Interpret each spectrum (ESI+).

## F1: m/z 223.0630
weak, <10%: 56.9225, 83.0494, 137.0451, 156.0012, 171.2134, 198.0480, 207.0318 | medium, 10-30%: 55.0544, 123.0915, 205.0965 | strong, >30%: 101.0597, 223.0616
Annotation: Reads as siloxane background ion. A better scan would help confirm this. (p = 0.93). Observed at 6.7 min.

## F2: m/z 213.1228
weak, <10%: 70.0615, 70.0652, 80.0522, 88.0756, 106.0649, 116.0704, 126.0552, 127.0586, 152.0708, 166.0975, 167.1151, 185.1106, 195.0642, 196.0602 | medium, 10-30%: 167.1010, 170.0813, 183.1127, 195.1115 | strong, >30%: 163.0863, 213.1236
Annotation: Precursor loses H2O to 195.1115, CH2O to 183.1127. Assigned ions: 195.1115 C10H15N2O2+, 163.0863 C9H11N2O+. Best ion formula, uncertain: C10H17N2O3+. (p = 0.81). Observed at 6.7 min.

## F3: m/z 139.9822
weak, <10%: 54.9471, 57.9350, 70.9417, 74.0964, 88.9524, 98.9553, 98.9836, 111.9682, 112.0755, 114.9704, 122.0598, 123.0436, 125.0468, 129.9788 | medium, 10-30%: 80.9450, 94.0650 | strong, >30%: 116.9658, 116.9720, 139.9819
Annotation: Reads as inorganic or metal-containing ion. (p = 0.80). Observed at 6.7 min.

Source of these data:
Species: Homo sapiens
Material: stool
Method: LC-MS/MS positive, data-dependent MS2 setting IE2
Treatment: omnivore diet
Extract: lyophilized
Dataset: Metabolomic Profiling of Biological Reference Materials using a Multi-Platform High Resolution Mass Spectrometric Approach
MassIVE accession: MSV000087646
